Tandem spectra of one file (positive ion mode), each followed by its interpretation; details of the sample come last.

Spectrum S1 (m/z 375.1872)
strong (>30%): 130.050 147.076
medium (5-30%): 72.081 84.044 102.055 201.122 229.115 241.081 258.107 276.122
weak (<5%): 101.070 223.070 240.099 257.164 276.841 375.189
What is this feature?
Tentatively Leu-Asp-Gln, CC(C)CC(N)C(=O)NC(CC(=O)O)C(=O)NC(CCC(N)=O)C(=O)O or a related isomer (C15H26N4O7, [M+H]+). Estimated probability 0.51. RT 91 s.
Assigned peaks: 375.189: precursor; 258.107: C10H16N3O5+; 241.081: C10H13N2O5+; 147.076: C5H11N2O3+; 130.050: C5H8NO3+; 102.055: C4H8NO2+; 101.070: C4H9N2O+; 84.044: C4H6NO+; 72.081: C4H10N+

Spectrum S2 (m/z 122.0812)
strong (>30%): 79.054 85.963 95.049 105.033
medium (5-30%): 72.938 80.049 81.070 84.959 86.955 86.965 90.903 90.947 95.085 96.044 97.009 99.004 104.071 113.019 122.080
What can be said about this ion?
The ion is C4H12NO3+. This ion alone may not settle the call. Much of the strong signal is not assigned to this ion. RT 92 s.

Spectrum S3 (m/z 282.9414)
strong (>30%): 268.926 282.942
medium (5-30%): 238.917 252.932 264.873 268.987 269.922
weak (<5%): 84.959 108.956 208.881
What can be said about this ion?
Reads as inorganic or metal-containing ion. Estimated probability 0.80. RT 92 s.

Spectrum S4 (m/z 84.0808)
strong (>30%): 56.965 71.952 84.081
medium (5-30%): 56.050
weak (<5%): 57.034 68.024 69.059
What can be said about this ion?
The ion is C5H10N+. RT 93 s.

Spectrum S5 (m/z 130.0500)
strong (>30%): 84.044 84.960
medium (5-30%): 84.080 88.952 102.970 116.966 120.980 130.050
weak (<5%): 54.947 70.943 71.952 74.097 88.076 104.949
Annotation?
The ion is C5H8NO3+. Possibly formed in the source. Much of the strong signal is not assigned to this ion. RT 93 s.

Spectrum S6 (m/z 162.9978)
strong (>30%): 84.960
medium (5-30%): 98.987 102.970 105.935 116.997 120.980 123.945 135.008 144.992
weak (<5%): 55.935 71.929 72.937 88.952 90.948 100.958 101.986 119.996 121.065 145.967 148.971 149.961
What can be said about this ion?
Reads as inorganic or metal-containing ion. Estimated probability 0.80. RT 93 s.

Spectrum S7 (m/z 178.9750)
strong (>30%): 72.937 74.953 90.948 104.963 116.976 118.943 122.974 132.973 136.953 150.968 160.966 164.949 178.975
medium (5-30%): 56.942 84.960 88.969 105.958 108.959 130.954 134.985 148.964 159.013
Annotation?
Reads as inorganic or metal-containing ion. Estimated probability 0.80. RT 95 s.

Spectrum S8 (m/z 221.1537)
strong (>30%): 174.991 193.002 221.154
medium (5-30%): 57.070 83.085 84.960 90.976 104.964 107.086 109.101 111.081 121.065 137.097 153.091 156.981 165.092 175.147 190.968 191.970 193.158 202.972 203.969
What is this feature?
Tentative composition C14H21O2+. Much of the strong signal is not assigned to this ion. RT 95 s.

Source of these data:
Source: Mus musculus
Acquired on: Q Exactive HF
Material: pancreatic islets
Project: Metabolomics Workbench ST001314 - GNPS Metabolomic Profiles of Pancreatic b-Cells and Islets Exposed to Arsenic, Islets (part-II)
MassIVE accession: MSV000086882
